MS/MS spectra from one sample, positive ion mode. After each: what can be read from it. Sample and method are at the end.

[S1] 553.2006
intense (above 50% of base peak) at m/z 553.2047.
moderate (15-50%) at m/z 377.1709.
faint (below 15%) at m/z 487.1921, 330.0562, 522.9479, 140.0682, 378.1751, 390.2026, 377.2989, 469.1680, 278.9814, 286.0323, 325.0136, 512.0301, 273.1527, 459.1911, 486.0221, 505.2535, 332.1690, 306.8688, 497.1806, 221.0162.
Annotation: Neutral losses: C6H8O6 to 377.1709. Elutes at 229 s.

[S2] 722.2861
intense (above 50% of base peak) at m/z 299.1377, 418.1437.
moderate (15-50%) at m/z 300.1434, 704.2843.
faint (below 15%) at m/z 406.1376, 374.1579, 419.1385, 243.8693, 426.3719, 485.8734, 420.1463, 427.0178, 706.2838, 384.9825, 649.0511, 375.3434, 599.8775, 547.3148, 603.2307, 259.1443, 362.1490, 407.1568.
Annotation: Tentative formulas, best first: C31H48NO18+ (77% of fragment height). Elutes at 230 s.

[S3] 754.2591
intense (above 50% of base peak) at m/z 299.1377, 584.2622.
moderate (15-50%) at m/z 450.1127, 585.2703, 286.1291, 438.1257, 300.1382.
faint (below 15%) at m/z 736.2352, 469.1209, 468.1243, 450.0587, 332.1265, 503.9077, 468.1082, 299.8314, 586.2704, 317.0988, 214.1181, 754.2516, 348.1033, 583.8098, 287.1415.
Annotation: Tentative formulas, best first: C34H44NO18+ (85% of fragment height). Elutes at 236 s.

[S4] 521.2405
intense (above 50% of base peak) at m/z 345.2058 [C21H29O4+ loss of C6H8O6], 327.1924 [C21H27O3+ loss of C6H10O7].
moderate (15-50%) at m/z 299.1966, 328.1994, 504.2364.
faint (below 15%) at m/z 141.0184 [C6H5O4+], 201.0563 [C12H9O3+], 246.0816, 119.0806, 188.0772, 319.0294, 239.1029, 290.1738, 217.1181, 455.9191, 193.1148, 245.1171 [C15H17O3+], 167.0990, 258.1119, 346.2093, 347.2234 [C21H31O4+ loss of C6H6O6], 232.9712.
Annotation: Likely formula C27H36O10 ([M+H]+, ion C27H37O10+). This scan alone may not settle the call. Confidence 0.81. Elutes at 239 s.
Possible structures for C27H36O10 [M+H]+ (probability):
CCCCCc1cc(O)c2c(c1)OC(C)(C)C1CCC(C(=O)OC3OC(C(=O)O)C(O)C(O)C3O)=CC21: 20%
CCCCCc1cc(OC2OC(C(=O)O)C(O)C(O)C2O)c2c(c1)OC(C)(C)C1CCC(C(=O)O)=CC21: 3%
none of these: 77%

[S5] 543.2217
intense (above 50% of base peak) at m/z 367.1862 [C21H28NaO4+ loss of C6H8O6].
moderate (15-50%) at m/z 543.2172 [C27H36NaO10+ (precursor)].
faint (below 15%) at m/z 368.1892, 199.0228, 496.1805, 327.0080 [C14H8NaO8+], 188.9147, 334.9948, 197.0801, 205.1374, 238.9935, 479.9278, 175.0366 [C8H8NaO3+], 528.4781, 262.9920, 356.8477, 167.1404 [C9H20NaO+], 313.0607, 497.2600, 238.1761, 200.9458, 450.2429.
Annotation: Best ion formula, uncertain: C27H36NaO10+. This scan alone may not settle the call. Confidence 0.73. Elutes at 240 s.

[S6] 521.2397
intense (above 50% of base peak) at m/z 345.2054 [C21H29O4+ loss of C6H8O6].
moderate (15-50%) at m/z 327.1949 [C21H27O3+ loss of C6H10O7], 328.1935, 346.2101.
faint (below 15%) at m/z 503.2225 [C27H35O9+ loss of H2O], 347.2200 [C21H31O4+ loss of C6H6O6], 299.1996 [C20H27O2+], 301.2122, 437.2102, 159.0291 [C6H7O5+], 328.2345, 222.9782, 241.2160 [C15H29O2+], 398.6841, 505.2265, 235.1786, 161.0923, 485.2044, 403.2501, 153.0852, 327.1479, 334.3025.
Annotation: Likely formula C27H36O10 ([M+H]+, ion C27H37O10+). Confidence 0.74. Elutes at 241 s.
Possible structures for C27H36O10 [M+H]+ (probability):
CCCCCc1cc(O)c2c(c1)OC(C)(C)C1CCC(C(=O)OC3OC(C(=O)O)C(O)C(O)C3O)=CC21: 22%
none of these: 78%

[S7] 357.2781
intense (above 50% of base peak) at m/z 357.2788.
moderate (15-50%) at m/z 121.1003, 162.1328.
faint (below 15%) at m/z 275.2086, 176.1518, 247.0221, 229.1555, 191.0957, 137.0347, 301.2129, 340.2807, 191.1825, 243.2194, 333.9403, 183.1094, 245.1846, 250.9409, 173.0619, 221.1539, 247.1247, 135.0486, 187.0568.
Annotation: The ion is C24H37O2+. This scan alone may not settle the call. Some main peaks are unassigned, so the spectrum may be mixed. Elutes at 246 s.

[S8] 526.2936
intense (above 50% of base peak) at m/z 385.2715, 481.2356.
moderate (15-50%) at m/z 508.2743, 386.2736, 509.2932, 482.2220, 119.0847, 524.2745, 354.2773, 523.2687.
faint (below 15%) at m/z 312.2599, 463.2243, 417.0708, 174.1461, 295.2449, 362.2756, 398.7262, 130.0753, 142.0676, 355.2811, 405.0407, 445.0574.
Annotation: Best ion formula, uncertain: C27H45NO7P+. Elutes at 253 s.

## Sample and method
Species: Homo sapiens
Mass spectrometer: maXis
Preparation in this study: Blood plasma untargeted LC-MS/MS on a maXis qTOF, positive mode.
Material: blood plasma
Time: 300 min after dosing
Clinical group: before antibiotics
Treatment: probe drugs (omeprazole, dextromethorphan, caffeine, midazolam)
Method: LC-MS/MS positive mode maXis
Project: INN - Drug Metabolism Blood
